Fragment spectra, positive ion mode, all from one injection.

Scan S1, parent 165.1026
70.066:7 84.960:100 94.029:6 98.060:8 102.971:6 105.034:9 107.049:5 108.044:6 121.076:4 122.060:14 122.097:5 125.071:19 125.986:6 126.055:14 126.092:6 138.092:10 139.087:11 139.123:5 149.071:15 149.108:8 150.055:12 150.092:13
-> Ion formula probably C9H13N2O+. Possibly formed in the source. Much of the strong signal is not assigned to this ion. RT = 48 s

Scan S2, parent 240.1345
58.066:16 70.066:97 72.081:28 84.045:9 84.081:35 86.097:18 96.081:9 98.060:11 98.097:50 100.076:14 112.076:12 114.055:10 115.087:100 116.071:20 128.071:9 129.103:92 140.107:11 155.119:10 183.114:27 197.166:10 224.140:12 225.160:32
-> Ion C11H18N3O3+, likely [M+H]+ of C11H17N3O3; structure open. This scan alone may not settle the call. RT = 48 s.
Peak assignments: m/z 183.114 C9H15N2O2+; m/z 155.119 C8H15N2O+; m/z 140.107 C8H14NO+; m/z 129.103 C6H13N2O+; m/z 128.071 C6H10NO2+; m/z 116.071 C5H10NO2+; m/z 115.087 C5H11N2O+; m/z 114.055 C5H8NO2+; m/z 112.076 C6H10NO+; m/z 100.076 C5H10NO+; m/z 98.097 C6H12N+; m/z 98.060 C5H8NO+; m/z 96.081 C6H10N+; m/z 86.097 C5H12N+; m/z 84.081 C5H10N+; m/z 84.045 C4H6NO+; m/z 72.081 C4H10N+; m/z 70.066 C4H8N+; m/z 58.066 C3H8N+
Chance of each structure for C11H17N3O3 [M+H]+: O=C1CCC(C(=O)NCC(=O)N2CCCC2)N1 0.19; something else 0.81

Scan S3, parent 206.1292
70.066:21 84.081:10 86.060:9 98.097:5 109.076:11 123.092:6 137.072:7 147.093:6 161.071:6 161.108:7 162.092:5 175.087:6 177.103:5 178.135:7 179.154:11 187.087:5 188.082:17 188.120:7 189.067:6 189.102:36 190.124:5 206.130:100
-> Ion formula probably C11H16N3O+. RT = 49 s.
Peak assignments: m/z 206.130 precursor; m/z 189.102 C11H13N2O+; m/z 188.120 C11H14N3+; m/z 178.135 C10H16N3+; m/z 177.103 C10H13N2O+; m/z 175.087 C10H11N2O+; m/z 162.092 C10H12NO+; m/z 161.108 C10H13N2+; m/z 161.071 C9H9N2O+; m/z 147.093 C9H11N2+; m/z 137.072 C7H9N2O+; m/z 123.092 C7H11N2+; m/z 109.076 C6H9N2+; m/z 98.097 C6H12N+; m/z 86.060 C4H8NO+; m/z 84.081 C5H10N+; m/z 70.066 C4H8N+

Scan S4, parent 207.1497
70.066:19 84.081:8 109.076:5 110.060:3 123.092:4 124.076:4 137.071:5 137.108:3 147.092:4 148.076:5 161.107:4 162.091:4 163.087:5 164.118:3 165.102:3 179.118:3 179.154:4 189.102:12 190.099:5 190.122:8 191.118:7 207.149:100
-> Ion formula probably C12H19N2O+. RT = 50 s.
Peak assignments: m/z 207.149 precursor; m/z 191.118 C11H15N2O+; m/z 190.122 C12H16NO+; m/z 179.154 C11H19N2+; m/z 179.118 C10H15N2O+; m/z 165.102 C9H13N2O+; m/z 163.087 C9H11N2O+; m/z 162.091 C10H12NO+; m/z 161.107 C10H13N2+; m/z 148.076 C9H10NO+; m/z 147.092 C9H11N2+; m/z 137.108 C8H13N2+; m/z 137.071 C7H9N2O+; m/z 124.076 C7H10NO+; m/z 123.092 C7H11N2+; m/z 110.060 C6H8NO+; m/z 109.076 C6H9N2+; m/z 84.081 C5H10N+; m/z 70.066 C4H8N+

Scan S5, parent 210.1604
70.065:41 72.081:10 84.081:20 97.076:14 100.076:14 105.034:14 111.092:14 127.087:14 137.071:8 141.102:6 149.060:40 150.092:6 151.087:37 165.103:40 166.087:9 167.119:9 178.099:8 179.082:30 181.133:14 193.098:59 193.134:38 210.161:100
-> Ion formula probably C11H20N3O+. This scan alone may not settle the call. RT = 50 s.
Peak assignments: m/z 210.161 precursor; m/z 193.134 C11H17N2O+; m/z 181.133 C10H17N2O+; m/z 167.119 C9H15N2O+; m/z 165.103 C9H13N2O+; m/z 151.087 C8H11N2O+; m/z 150.092 C9H12NO+; m/z 141.102 C7H13N2O+; m/z 137.071 C7H9N2O+; m/z 127.087 C6H11N2O+; m/z 111.092 C6H11N2+; m/z 105.034 C7H5O+; m/z 100.076 C5H10NO+; m/z 97.076 C5H9N2+; m/z 84.081 C5H10N+; m/z 72.081 C4H10N+; m/z 70.065 C4H8N+

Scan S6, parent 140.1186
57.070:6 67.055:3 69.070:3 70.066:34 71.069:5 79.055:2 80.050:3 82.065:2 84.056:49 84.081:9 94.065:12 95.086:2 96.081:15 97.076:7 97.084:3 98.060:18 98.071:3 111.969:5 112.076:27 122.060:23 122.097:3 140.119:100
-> Ion C7H14N3+, likely [M+H]+ of C7H13N3; structure open. RT = 50 s.
Peak assignments: m/z 140.119 precursor; m/z 98.071 C4H8N3+; m/z 97.076 C5H9N2+; m/z 96.081 C6H10N+; m/z 94.065 C6H8N+; m/z 84.081 C5H10N+; m/z 84.056 C3H6N3+; m/z 82.065 C5H8N+; m/z 80.050 C5H6N+; m/z 79.055 C6H7+; m/z 70.066 C4H8N+; m/z 69.070 C5H9+; m/z 67.055 C5H7+; m/z 57.070 C4H9+

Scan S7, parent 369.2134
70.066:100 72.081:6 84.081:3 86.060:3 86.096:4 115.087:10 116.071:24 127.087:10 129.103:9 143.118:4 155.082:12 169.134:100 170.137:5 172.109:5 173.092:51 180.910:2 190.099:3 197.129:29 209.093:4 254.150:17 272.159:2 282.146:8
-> Likely Pro-Val-Gly-Pro, CC(C)C(NC(=O)C1CCCN1)C(=O)NCC(=O)N1CCCC1C(=O)O or a close isomer (C17H28N4O5, [M+H]+). Class: Polypeptides. RT = 50 s.
Peak assignments: m/z 282.146 C13H20N3O4+; m/z 254.150 C12H20N3O3+; m/z 197.129 C10H17N2O2+; m/z 173.092 C7H13N2O3+; m/z 172.109 C7H14N3O2+; m/z 169.134 C9H17N2O+; m/z 155.082 C7H11N2O2+; m/z 129.103 C6H13N2O+; m/z 127.087 C6H11N2O+; m/z 116.071 C5H10NO2+; m/z 115.087 C5H11N2O+; m/z 86.096 C5H12N+; m/z 72.081 C4H10N+; m/z 70.066 C4H8N+
Chance of each structure for C17H28N4O5 [M+H]+: Pro-Val-Gly-Pro, CC(C)C(NC(=O)C1CCCN1)C(=O)NCC(=O)N1CCCC1C(=O)O 0.73; something else 0.27

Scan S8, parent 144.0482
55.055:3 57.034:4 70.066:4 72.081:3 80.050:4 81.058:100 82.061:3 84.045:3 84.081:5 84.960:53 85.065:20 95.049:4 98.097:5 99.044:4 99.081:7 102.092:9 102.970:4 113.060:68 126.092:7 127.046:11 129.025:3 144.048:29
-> Fragments with one fitting formula: 85.065 C5H9O+, 84.081 C5H10N+. No confident formula. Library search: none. RT = 51 s

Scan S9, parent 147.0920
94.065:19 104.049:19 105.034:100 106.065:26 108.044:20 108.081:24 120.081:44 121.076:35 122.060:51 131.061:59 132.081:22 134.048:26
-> Ion formula probably C9H11N2+. RT = 52 s.
Peak assignments: m/z 131.061 C8H7N2+; m/z 121.076 C7H9N2+; m/z 120.081 C8H10N+; m/z 108.081 C7H10N+; m/z 106.065 C7H8N+; m/z 104.049 C7H6N+; m/z 94.065 C6H8N+
Chance of each structure: Dimethylbenzimidazole, Cc1cc2nc[nH]c2cc1C as [M+H]+ 0.09; N',N'-dimethylbenzohydrazide, CN(C)NC(=O)c1ccccc1 as [M+H-H2O]+ 0.04; N-(2-aminoethyl)benzamide, NCCNC(=O)c1ccccc1 as [M+H-H2O]+ 0.03; something else 0.84

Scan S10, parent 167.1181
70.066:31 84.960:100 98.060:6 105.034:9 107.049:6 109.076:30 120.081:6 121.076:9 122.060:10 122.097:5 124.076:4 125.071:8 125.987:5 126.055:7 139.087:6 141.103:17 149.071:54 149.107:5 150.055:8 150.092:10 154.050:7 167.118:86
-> Ion C9H15N2O+, likely [M+H]+ of C9H14N2O; structure open. RT = 53 s

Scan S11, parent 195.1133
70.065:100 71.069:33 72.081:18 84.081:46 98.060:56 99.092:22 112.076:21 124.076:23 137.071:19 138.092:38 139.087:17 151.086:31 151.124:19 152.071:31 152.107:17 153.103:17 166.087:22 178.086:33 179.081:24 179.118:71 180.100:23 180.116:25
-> Ion formula probably C10H15N2O2+. RT = 53 s.
Peak assignments: m/z 179.081 C9H11N2O2+; m/z 178.086 C10H12NO2+; m/z 166.087 C9H12NO2+; m/z 153.103 C8H13N2O+; m/z 152.107 C9H14NO+; m/z 152.071 C8H10NO2+; m/z 151.124 C9H15N2+; m/z 151.086 C8H11N2O+; m/z 139.087 C7H11N2O+; m/z 138.092 C8H12NO+; m/z 137.071 C7H9N2O+; m/z 124.076 C7H10NO+; m/z 112.076 C6H10NO+; m/z 99.092 C5H11N2+; m/z 98.060 C5H8NO+; m/z 84.081 C5H10N+; m/z 72.081 C4H10N+; m/z 70.065 C4H8N+

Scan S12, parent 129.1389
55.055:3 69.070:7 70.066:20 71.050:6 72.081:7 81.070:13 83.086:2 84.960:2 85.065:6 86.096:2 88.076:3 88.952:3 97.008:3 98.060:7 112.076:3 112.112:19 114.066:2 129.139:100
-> Ion C7H17N2+, likely [M+H]+ of C7H16N2; structure open. RT = 53 s.
Peak assignments: m/z 129.139 precursor; m/z 112.112 C7H14N+; m/z 86.096 C5H12N+; m/z 83.086 C6H11+; m/z 72.081 C4H10N+; m/z 70.066 C4H8N+; m/z 69.070 C5H9+; m/z 55.055 C4H7+

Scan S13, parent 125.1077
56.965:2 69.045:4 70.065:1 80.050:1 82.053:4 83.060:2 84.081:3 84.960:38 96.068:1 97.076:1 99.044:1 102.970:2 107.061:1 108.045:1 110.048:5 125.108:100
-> Ion formula probably C7H13N2+. This scan alone may not settle the call. RT = 53 s

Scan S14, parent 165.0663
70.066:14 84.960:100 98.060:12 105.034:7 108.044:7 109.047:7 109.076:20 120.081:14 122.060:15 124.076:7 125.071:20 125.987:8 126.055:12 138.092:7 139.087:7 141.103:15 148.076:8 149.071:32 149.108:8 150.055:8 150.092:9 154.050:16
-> Ion formula C8H9N2O2+; adduct and structure open. This scan alone may not settle the call. Much of the strong signal is not assigned to this ion. RT = 55 s

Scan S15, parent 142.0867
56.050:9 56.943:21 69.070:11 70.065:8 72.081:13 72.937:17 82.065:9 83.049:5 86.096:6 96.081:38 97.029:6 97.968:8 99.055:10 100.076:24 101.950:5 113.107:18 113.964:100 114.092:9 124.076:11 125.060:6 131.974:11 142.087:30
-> Ion C7H12NO2+, likely [M+H]+ of C7H11NO2; structure open. RT = 55 s

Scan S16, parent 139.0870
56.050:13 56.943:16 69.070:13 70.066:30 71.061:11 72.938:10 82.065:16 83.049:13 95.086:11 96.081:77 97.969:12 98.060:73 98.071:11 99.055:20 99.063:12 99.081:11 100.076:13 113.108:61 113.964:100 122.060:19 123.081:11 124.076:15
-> Ion formula probably C7H11N2O+. RT = 55 s.
Peak assignments: m/z 122.060 C7H8NO+; m/z 100.076 C5H10NO+; m/z 99.081 C6H11O+; m/z 99.055 C4H7N2O+; m/z 98.060 C5H8NO+; m/z 96.081 C6H10N+; m/z 83.049 C5H7O+; m/z 82.065 C5H8N+; m/z 71.061 C3H7N2+; m/z 70.066 C4H8N+; m/z 69.070 C5H9+; m/z 56.050 C3H6N+

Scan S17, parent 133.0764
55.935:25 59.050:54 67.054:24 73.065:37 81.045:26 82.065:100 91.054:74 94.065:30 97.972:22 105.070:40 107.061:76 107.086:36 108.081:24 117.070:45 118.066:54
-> Ion formula probably C8H9N2+. RT = 56 s

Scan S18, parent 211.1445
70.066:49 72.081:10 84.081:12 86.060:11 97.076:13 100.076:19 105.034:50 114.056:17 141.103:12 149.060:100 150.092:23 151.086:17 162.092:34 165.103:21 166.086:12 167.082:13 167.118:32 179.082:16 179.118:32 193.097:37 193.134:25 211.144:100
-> Ion formula C11H19N2O2+; adduct and structure open. RT = 56 s.
Peak assignments: m/z 211.144 precursor; m/z 193.134 C11H17N2O+; m/z 179.118 C10H15N2O+; m/z 167.118 C9H15N2O+; m/z 167.082 C8H11N2O2+; m/z 166.086 C9H12NO2+; m/z 165.103 C9H13N2O+; m/z 162.092 C10H12NO+; m/z 150.092 C9H12NO+; m/z 141.103 C7H13N2O+; m/z 114.056 C5H8NO2+; m/z 105.034 C7H5O+; m/z 100.076 C5H10NO+; m/z 97.076 C5H9N2+; m/z 86.060 C4H8NO+; m/z 84.081 C5H10N+; m/z 72.081 C4H10N+; m/z 70.066 C4H8N+

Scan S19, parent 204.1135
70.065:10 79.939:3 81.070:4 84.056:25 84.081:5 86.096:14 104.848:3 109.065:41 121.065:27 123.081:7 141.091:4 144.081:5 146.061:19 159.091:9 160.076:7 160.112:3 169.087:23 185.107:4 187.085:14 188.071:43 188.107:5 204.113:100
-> Ion formula C11H14N3O+; adduct and structure open. Another ion of the same compound would help confirm this. RT = 56 s.
Peak assignments: m/z 204.113 precursor; m/z 160.076 C10H10NO+; m/z 159.091 C10H11N2+; m/z 146.061 C9H8NO+; m/z 144.081 C10H10N+; m/z 123.081 C8H11O+; m/z 121.065 C8H9O+; m/z 109.065 C7H9O+; m/z 84.081 C5H10N+; m/z 84.056 C3H6N3+; m/z 81.070 C6H9+; m/z 70.065 C4H8N+

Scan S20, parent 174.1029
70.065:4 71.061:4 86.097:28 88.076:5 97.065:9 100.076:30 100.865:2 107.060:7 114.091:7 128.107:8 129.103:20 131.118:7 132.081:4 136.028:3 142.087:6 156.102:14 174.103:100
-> Fragments with one fitting formula: 132.081 C9H10N+, 107.060 C6H7N2+, 97.065 C6H9O+, 86.097 C5H12N+, 70.065 C4H8N+. Commonly read as 86.097 (leucine or isoleucine immonium), though other structures fit. No confident formula. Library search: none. RT = 56 s

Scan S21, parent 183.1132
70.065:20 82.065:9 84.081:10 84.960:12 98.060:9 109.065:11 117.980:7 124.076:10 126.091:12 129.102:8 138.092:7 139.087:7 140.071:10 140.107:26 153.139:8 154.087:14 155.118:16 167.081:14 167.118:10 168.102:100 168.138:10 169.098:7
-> Ion formula probably C9H15N2O2+. RT = 57 s

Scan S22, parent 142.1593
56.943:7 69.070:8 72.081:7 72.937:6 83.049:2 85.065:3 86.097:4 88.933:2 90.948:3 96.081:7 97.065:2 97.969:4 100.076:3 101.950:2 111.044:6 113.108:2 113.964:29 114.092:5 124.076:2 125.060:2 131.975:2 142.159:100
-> Ion formula probably C9H20N+. The call may need more than this one scan. RT = 57 s

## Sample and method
Species: Homo sapiens
Acquired on: Q Exactive
Preparation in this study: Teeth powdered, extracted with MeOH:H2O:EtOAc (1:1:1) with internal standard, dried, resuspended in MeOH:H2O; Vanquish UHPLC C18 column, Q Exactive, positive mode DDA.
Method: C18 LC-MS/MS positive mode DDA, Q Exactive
Material: tooth crown (enamel and dentin)
Treatment: hydrogen peroxide bleaching
Study: phase 3 300 human teeth samples
